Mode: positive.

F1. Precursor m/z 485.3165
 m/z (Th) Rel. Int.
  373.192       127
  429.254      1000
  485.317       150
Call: Ion formula probably C30H46O3P+. Likely class: Benzene and substituted derivatives. Retention 38.1 min.
Peak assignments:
- 373.192: C22H30O3P+ (C8H16 lost)
- 429.254: C26H38O3P+ (C4H8 lost)
- 485.317: precursor

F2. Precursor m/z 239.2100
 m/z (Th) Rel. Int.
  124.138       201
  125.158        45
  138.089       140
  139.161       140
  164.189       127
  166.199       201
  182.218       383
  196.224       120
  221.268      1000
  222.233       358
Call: Composition C14H27N2O+; not identified further. A better scan would help confirm this. Some main peaks are unassigned, so the spectrum may be mixed. Retention 38.2 min.

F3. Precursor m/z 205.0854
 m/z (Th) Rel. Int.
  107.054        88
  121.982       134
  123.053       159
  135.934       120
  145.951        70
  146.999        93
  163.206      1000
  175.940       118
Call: Ion formula probably C12H13O3+. A better scan would help confirm this. Some main peaks are unassigned, so the spectrum may be mixed. Retention 38.3 min.

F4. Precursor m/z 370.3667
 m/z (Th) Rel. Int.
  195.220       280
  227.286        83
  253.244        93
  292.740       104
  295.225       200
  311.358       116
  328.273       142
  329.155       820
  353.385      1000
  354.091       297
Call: Ion formula probably C23H48NO2+. A better scan would help confirm this. Some main peaks are unassigned, so the spectrum may be mixed. Retention 38.3 min.

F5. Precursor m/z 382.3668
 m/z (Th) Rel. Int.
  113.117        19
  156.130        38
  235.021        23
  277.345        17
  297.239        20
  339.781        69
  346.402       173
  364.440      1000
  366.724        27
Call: Ion formula probably C24H48NO2+. Some main peaks are unassigned, so the spectrum may be mixed. Retention 38.4 min.

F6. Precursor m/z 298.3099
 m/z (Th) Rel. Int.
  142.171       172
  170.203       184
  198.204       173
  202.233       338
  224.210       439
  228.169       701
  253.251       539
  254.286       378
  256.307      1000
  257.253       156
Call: Composition C19H40NO+; not identified further. Some main peaks are unassigned, so the spectrum may be mixed. Retention 38.4 min.

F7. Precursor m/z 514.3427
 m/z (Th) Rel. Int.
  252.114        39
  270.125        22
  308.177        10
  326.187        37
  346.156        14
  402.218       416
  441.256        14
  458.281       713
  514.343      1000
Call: Precursor loses C4H8 to 458.281. Ranked ion formulas (unconfirmed): C31H49NO3P+ (score 0.14, explains 100%). Retention 38.5 min.

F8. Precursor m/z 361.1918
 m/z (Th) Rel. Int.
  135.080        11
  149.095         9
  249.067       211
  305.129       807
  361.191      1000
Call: Ion C21H30O3P+, likely [M+H]+ of C21H29O3P; structure open. Likely class: Benzene and substituted derivatives. Retention 38.6 min.
Chance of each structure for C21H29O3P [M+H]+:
- CC(C)(C)c1ccc(OP(C)(=O)Oc2ccc(C(C)(C)C)cc2)cc1, p=0.20
- CC(C)(C)c1ccccc1OP(C)(=O)Oc1ccccc1C(C)(C)C (in silico), p=0.04
- none of these, p=0.76
Peak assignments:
- 249.067: C13H14O3P+ (C8H16 lost)
- 305.129: C17H22O3P+ (C4H8 lost)
- 361.191: precursor

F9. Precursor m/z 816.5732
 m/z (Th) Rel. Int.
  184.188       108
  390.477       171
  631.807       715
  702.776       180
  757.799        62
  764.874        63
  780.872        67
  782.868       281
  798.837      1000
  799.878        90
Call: Ion formula probably C44H83NO10P+. A better scan would help confirm this. Some main peaks are unassigned, so the spectrum may be mixed. Retention 38.7 min.

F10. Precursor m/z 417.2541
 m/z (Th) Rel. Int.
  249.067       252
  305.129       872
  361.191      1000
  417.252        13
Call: Ion C25H38O3P+, likely [M+H]+ of C25H37O3P; structure open. A better scan would help confirm this. Retention 38.7 min.
Chance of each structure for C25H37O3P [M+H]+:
- CC(C)(C)c1ccc(OP(C)(=O)Oc2ccc(C(C)(C)C)cc2C(C)(C)C)cc1 (in silico), p=0.06
- Cc1ccc(OP(O)Oc2ccc(C(C)(C)C)cc2C(C)(C)C)c(C(C)(C)C)c1, p=0.04
- Cc1cc(C(C)(C)C)ccc1OP(O)Oc1ccc(C(C)(C)C)cc1C(C)(C)C, p=0.03
- none of these, p=0.87
Peak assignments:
- 249.067: C13H14O3P+ (C12H24 lost)
- 305.129: C17H22O3P+ (C8H16 lost)
- 361.191: C21H30O3P+ (C4H8 lost)
- 417.252: precursor

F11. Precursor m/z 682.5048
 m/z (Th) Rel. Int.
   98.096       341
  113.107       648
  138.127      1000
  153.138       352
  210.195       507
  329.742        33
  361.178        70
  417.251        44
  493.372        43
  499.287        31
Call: Fragments with one fitting formula: 153.138 C9H17N2+, 138.127 C9H16N+, 113.107 C6H13N2+, 98.096 C6H12N+. Retention 38.7 min.

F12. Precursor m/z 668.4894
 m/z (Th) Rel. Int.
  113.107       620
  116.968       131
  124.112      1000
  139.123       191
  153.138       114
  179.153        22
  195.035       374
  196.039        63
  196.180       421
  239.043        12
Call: Fragments with one fitting formula: 153.138 C9H17N2+, 139.123 C8H15N2+, 124.112 C8H14N+, 113.107 C6H13N2+. Retention 38.8 min.

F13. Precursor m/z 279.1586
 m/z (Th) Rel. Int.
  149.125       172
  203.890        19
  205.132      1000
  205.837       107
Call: Ion formula probably C16H23O4+. A better scan would help confirm this. Some main peaks are unassigned, so the spectrum may be mixed. Retention 38.8 min.

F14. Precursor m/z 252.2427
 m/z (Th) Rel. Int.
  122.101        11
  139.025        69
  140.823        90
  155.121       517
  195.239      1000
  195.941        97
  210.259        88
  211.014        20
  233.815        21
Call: Composition C15H30N3+; not identified further. A better scan would help confirm this. Some main peaks are unassigned, so the spectrum may be mixed. Retention 39.1 min.

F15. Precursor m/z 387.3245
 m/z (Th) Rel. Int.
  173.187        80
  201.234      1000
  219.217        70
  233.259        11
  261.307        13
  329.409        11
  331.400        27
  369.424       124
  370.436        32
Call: Ion formula probably C24H44NaO2+. This ion alone may not settle the call. Some main peaks are unassigned, so the spectrum may be mixed. Retention 39.1 min.

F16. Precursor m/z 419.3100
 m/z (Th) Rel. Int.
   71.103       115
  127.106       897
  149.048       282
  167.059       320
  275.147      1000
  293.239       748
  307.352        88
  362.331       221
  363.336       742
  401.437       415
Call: Ion formula probably C18H35N12+. A better scan would help confirm this. Some main peaks are unassigned, so the spectrum may be mixed. Retention 39.2 min.

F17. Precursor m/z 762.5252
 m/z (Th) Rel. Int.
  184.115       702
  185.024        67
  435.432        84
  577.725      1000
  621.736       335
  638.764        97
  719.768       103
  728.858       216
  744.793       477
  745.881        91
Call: Ion formula probably C40H77NO10P+. A better scan would help confirm this. Some main peaks are unassigned, so the spectrum may be mixed. Retention 39.2 min.

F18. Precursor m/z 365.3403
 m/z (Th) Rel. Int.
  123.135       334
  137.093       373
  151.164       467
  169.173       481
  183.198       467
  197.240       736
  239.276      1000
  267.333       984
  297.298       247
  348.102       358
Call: Composition C24H45O2+; not identified further. A better scan would help confirm this. Some main peaks are unassigned, so the spectrum may be mixed. Retention 39.3 min.

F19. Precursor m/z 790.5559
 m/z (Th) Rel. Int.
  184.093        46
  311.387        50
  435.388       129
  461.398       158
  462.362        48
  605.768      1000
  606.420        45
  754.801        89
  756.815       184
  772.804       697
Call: Composition C42H81NO10P+; not identified further. A better scan would help confirm this. Some main peaks are unassigned, so the spectrum may be mixed. Retention 39.3 min.

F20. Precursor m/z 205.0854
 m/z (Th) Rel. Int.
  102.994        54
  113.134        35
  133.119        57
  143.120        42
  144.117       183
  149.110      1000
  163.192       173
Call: Ion formula probably C12H13O3+. A better scan would help confirm this. Some main peaks are unassigned, so the spectrum may be mixed. Retention 39.4 min.

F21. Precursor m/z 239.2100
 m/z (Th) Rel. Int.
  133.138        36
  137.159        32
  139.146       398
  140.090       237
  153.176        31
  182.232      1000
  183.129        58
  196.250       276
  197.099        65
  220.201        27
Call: Composition C14H27N2O+; not identified further. A better scan would help confirm this. Some main peaks are unassigned, so the spectrum may be mixed. Retention 39.4 min.

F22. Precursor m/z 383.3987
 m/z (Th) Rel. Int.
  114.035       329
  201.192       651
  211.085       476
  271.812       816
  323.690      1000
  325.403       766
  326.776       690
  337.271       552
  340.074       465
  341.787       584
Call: Composition C24H51N2O+; not identified further. A better scan would help confirm this. Some main peaks are unassigned, so the spectrum may be mixed. Retention 39.4 min.

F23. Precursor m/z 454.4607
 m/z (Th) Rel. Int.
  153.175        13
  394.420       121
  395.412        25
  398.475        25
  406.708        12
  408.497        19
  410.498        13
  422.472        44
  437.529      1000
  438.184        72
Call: Ion formula probably C29H60NO2+. Some main peaks are unassigned, so the spectrum may be mixed. Retention 39.5 min.

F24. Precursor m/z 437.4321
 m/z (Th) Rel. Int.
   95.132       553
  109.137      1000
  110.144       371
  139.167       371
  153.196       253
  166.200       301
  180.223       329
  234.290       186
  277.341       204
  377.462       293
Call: Ion formula probably C29H57O2+. A better scan would help confirm this. Some main peaks are unassigned, so the spectrum may be mixed. Retention 39.5 min.

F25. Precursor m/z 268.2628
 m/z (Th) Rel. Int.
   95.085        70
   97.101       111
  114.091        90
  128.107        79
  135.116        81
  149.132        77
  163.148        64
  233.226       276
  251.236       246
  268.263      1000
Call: Tentatively the lipid FA 17:1 amide (C17H33NO, [M+H]+). Retention 39.6 min.
Peak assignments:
- 95.085: C7H11+ (C10H23NO lost)
- 97.101: C7H13+ (C10H21NO lost)
- 114.091: C6H12NO+ (C11H22 lost)
- 128.107: C7H14NO+ (C10H20 lost)
- 135.116: C10H15+ (C7H19NO lost)
- 233.226: C17H29+ (H2O + NH3 lost)
- 251.236: C17H31O+ (NH3 lost)
- 268.263: precursor

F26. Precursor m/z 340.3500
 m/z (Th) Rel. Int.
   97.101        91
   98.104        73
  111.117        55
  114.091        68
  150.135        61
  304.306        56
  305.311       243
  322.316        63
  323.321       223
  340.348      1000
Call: Fragments with one fitting formula: 111.117 C8H15+, 97.101 C7H13+. Retention 39.6 min.

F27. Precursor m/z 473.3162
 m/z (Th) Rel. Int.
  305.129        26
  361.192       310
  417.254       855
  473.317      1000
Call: Ion C29H46O3P+, likely [M+H]+ of C29H45O3P; structure open. Retention 39.6 min.
Chance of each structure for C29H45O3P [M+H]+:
- CC(C)(C)c1ccc(OP(C)(=O)Oc2ccc(C(C)(C)C)cc2C(C)(C)C)c(C(C)(C)C)c1, p=0.30
- bis(2,4-ditert-butylphenyl) methyl phosphite, COP(Oc1ccc(C(C)(C)C)cc1C(C)(C)C)Oc1ccc(C(C)(C)C)cc1C(C)(C)C, p=0.11
- Cc1cc(C(C)(C)C)c(OP(O)Oc2ccc(C(C)(C)C)cc2C(C)(C)C)c(C(C)(C)C)c1, p=0.04
- Cc1cc(C(C)(C)C)cc(C(C)(C)C)c1OP(O)Oc1ccc(C(C)(C)C)cc1C(C)(C)C, p=0.03
- none of these, p=0.52
Peak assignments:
- 361.192: C21H30O3P+ (C8H16 lost)
- 417.254: C25H38O3P+ (C4H8 lost)
- 473.317: precursor

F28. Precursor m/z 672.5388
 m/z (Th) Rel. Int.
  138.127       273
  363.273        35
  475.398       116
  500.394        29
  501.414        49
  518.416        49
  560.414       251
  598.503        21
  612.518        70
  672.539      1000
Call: Likely inorganic or metal-containing ion. A better scan would help confirm this. Retention 39.7 min.

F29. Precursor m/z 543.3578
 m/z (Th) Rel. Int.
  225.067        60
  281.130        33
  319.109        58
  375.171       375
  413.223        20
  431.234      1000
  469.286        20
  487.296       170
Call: Ion C33H52O4P+, likely [M+H]+ of C33H51O4P; structure open. Retention 39.7 min.
Chance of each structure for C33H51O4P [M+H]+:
- CCC(C)OP1(=O)Oc2c(cc(C(C)(C)C)cc2C(C)(C)C)Cc2cc(C(C)(C)C)cc(C(C)(C)C)c2O1, p=0.14
- none of these, p=0.86
Peak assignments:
- 225.067: C11H14O3P+
- 319.109: C17H20O4P+
- 375.171: C21H28O4P+ (C12H24 lost)
- 431.234: C25H36O4P+ (C8H16 lost)
- 487.296: C29H44O4P+ (C4H8 lost)

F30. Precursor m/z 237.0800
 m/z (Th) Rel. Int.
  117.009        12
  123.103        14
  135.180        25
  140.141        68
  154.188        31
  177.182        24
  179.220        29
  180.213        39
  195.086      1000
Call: Ion formula probably C10H13N4OS+. Some main peaks are unassigned, so the spectrum may be mixed. Retention 39.7 min.

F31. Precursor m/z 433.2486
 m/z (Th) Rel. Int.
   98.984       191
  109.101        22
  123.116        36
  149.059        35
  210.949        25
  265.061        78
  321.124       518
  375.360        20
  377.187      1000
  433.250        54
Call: Ion C25H38O4P+, likely [M+H]+ of C25H37O4P; structure open. Retention 39.8 min.
Peak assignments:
- 98.984: H4O4P+
- 265.061: C13H14O4P+ (C12H24 lost)
- 321.124: C17H22O4P+ (C8H16 lost)
- 377.187: C21H30O4P+ (C4H8 lost)
- 433.250: precursor

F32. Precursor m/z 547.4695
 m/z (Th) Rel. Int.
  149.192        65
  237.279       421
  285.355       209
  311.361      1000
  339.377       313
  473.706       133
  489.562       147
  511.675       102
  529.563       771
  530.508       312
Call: Composition C35H63O4+; not identified further. A better scan would help confirm this. Some main peaks are unassigned, so the spectrum may be mixed. Retention 40.0 min.

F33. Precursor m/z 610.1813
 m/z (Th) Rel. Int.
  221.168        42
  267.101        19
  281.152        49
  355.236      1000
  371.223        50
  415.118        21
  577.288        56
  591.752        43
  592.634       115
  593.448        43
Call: Likely siloxane background ion. A better scan would help confirm this. Retention 40.1 min.

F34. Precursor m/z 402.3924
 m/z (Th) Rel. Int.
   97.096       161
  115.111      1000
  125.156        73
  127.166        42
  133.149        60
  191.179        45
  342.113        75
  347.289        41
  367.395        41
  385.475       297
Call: Ion formula probably C24H52NO3+. A better scan would help confirm this. Retention 40.1 min.
Peak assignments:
- 115.111: C7H15O+
- 191.179: C14H23+

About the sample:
Species: Homo sapiens
Mass spectrometer: LTQ Orbitrap Velos
Study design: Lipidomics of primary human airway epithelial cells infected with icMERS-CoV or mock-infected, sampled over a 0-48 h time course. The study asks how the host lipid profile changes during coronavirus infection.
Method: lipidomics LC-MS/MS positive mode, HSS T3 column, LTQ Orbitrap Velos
Material: primary human airway epithelial cells
Time: 12 h
Treatment: icMERS-CoV infection
Title: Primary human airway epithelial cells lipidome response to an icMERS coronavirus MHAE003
